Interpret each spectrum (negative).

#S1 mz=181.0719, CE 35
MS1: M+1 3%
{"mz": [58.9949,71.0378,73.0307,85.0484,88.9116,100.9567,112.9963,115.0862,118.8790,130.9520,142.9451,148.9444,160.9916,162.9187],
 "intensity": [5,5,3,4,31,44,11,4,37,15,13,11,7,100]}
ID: Ion formula probably C6H13O6-. Much of the strong signal is not assigned to this ion. Retention time: 77.4 min.

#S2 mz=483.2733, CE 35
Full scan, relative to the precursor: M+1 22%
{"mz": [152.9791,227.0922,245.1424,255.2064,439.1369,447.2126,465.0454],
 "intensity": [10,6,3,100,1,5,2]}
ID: Ion formula probably C22H44O9P-. This scan alone may not settle the call. Much of the strong signal is not assigned to this ion. Retention time: 78.9 min.

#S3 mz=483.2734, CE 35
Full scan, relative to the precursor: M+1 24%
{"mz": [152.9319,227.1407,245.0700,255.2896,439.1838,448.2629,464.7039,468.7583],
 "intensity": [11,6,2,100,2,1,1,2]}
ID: Ion formula probably C22H44O9P-. This scan alone may not settle the call. Much of the strong signal is not assigned to this ion. Retention time: 80.8 min.

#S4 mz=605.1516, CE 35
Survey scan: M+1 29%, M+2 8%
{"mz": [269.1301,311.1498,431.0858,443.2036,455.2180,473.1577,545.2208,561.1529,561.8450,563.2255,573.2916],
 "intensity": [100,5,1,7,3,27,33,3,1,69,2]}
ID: Ion formula probably C28H29O15-. This scan alone may not settle the call. Much of the strong signal is not assigned to this ion. Retention time: 80.6 min.

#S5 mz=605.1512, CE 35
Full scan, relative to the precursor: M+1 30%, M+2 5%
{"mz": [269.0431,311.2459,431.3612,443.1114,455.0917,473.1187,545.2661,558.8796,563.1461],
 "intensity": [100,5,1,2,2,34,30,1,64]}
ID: Ion formula probably C28H29O15-. This scan alone may not settle the call. Retention time: 79.1 min.

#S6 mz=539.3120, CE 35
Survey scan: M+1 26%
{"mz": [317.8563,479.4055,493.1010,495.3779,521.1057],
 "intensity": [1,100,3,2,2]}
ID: Ion formula probably C31H43N2O6-. This scan alone may not settle the call. Much of the strong signal is not assigned to this ion. Retention time: 78.5 min.

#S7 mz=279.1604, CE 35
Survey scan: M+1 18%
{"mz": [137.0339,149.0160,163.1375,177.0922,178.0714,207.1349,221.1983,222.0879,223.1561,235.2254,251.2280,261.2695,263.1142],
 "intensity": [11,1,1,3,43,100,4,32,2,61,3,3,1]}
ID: Ion formula probably C16H23O4-. Much of the strong signal is not assigned to this ion. Retention time: 77.7 min.

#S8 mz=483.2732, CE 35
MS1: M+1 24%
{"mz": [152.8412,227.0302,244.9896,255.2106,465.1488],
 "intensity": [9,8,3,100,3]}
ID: Ion formula probably C22H44O9P-. This scan alone may not settle the call. Retention time: 80.2 min.

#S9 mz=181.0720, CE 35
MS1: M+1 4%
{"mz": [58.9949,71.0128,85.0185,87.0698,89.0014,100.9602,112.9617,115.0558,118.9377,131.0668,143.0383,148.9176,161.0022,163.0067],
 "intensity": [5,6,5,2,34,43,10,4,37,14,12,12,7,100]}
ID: Ion formula probably C6H13O6-. This scan alone may not settle the call. Much of the strong signal is not assigned to this ion. Retention time: 76.9 min.

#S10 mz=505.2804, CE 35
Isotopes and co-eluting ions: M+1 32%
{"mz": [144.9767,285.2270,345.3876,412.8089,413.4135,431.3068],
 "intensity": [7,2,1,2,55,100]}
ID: Ion formula probably C28H41O8-. Much of the strong signal is not assigned to this ion. Retention time: 77.3 min.

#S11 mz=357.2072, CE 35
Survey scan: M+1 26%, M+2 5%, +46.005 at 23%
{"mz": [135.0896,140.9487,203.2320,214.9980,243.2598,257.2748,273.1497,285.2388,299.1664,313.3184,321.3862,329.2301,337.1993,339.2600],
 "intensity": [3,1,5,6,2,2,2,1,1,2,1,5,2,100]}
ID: Ion formula probably C22H29O4-. Much of the strong signal is not assigned to this ion. Retention time: 78.9 min.

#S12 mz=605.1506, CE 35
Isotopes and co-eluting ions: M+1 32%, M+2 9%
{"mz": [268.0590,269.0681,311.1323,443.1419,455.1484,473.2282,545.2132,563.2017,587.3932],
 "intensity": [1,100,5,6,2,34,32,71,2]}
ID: Ion formula probably C28H29O15-. This scan alone may not settle the call. Much of the strong signal is not assigned to this ion. Retention time: 78.4 min.

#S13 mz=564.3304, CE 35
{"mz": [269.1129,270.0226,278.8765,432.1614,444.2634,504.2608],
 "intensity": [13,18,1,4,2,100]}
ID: Ion formula probably C27H51NO9P-. This scan alone may not settle the call. Much of the strong signal is not assigned to this ion. Retention time: 80.7 min.

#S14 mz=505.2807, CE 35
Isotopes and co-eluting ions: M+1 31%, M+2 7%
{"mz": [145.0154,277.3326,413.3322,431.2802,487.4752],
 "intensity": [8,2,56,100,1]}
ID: Losses from the precursor: C2H2O3 to 431.2802. Ion formula probably C28H41O8-. This scan alone may not settle the call. Confidence 0.89. Retention time: 78.2 min.

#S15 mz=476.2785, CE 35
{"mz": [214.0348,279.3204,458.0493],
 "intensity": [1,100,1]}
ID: Ion formula probably C23H43NO7P-. Much of the strong signal is not assigned to this ion. Retention time: 78.4 min.

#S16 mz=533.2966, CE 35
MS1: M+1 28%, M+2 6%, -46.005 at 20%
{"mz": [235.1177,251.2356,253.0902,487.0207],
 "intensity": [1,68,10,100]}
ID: Ion formula probably C26H45O11-. Another ion of the same compound would help confirm this. Much of the strong signal is not assigned to this ion. Retention time: 77.9 min.

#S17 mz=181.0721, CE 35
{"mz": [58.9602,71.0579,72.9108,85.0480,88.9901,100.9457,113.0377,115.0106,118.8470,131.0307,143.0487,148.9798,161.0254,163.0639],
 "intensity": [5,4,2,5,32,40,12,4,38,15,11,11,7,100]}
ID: Ion formula probably C6H13O6-. Much of the strong signal is not assigned to this ion. Retention time: 78.9 min.

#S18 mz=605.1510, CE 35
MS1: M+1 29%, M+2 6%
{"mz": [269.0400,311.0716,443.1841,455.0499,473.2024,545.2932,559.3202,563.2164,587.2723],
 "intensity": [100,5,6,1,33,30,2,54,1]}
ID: Ion formula probably C28H29O15-. This scan alone may not settle the call. Much of the strong signal is not assigned to this ion. Retention time: 77.0 min.

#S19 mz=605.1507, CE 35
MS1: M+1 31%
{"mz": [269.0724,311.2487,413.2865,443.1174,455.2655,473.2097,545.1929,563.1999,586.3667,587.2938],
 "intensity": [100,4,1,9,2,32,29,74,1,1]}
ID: Ion formula C28H29O15-; adduct and structure open. This scan alone may not settle the call. Much of the strong signal is not assigned to this ion. Retention time: 80.1 min.

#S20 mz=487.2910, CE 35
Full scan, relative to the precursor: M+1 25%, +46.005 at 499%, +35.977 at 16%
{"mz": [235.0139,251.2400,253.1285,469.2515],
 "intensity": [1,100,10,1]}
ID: Ion formula probably C25H43O9-. Retention time: 77.9 min.

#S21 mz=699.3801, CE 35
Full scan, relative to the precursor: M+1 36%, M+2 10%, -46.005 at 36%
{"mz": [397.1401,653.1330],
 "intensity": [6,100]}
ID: Ion formula probably C32H59O16-. Much of the strong signal is not assigned to this ion. Retention time: 79.7 min.

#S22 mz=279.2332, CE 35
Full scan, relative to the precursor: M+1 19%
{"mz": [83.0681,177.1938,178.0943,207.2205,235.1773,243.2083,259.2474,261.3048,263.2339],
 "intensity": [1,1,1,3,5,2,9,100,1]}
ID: Ion formula probably C18H31O2-. Much of the strong signal is not assigned to this ion. Retention time: 78.3 min.

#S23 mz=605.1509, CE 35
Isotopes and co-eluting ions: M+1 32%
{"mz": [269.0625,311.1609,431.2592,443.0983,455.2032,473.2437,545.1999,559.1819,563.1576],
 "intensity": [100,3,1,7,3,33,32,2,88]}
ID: Ion formula probably C28H29O15-. This scan alone may not settle the call. Much of the strong signal is not assigned to this ion. Retention time: 78.0 min.

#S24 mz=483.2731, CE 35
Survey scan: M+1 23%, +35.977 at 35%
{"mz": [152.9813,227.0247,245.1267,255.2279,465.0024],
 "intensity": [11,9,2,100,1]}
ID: Ion formula probably C22H44O9P-. Much of the strong signal is not assigned to this ion. Retention time: 79.2 min.

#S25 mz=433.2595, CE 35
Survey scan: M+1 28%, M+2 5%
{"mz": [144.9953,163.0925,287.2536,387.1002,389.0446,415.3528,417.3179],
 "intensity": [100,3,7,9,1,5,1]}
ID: Ion formula probably C25H37O6-. This scan alone may not settle the call. Much of the strong signal is not assigned to this ion. Retention time: 79.0 min.

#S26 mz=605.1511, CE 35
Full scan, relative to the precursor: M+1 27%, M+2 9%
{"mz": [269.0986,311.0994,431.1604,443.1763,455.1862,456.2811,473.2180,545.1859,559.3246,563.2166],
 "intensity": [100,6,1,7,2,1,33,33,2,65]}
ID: Ion formula C28H29O15-; adduct and structure open. This scan alone may not settle the call. Much of the strong signal is not assigned to this ion. Retention time: 77.6 min.

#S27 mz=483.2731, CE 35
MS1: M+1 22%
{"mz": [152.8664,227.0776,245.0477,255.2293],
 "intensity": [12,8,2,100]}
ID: Ion formula probably C22H44O9P-. Much of the strong signal is not assigned to this ion. Retention time: 79.8 min.

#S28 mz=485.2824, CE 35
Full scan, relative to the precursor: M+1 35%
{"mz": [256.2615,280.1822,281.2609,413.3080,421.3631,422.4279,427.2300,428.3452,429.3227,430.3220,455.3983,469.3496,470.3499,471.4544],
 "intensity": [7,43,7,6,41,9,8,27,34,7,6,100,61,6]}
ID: Ion formula probably C29H42O4P-. This scan alone may not settle the call. Much of the strong signal is not assigned to this ion. Retention time: 80.0 min.

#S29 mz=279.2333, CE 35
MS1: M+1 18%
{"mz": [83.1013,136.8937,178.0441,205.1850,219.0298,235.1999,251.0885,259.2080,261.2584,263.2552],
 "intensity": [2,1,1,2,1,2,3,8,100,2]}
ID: Ion formula probably C18H31O2-. This scan alone may not settle the call. Much of the strong signal is not assigned to this ion. Retention time: 79.6 min.

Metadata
Listed for the study as a whole: Petroselinum crispum, blank sample
Mass spectrometer: LTQ-FT (Thermo Fisher Scientific)
Sample: cultivar: Paramount; tissue: shoot; treatment: greenhouse grown, 15N labeled; organism: Petroselinum crispum
Title: LC-MS analysis of parsley
Accession: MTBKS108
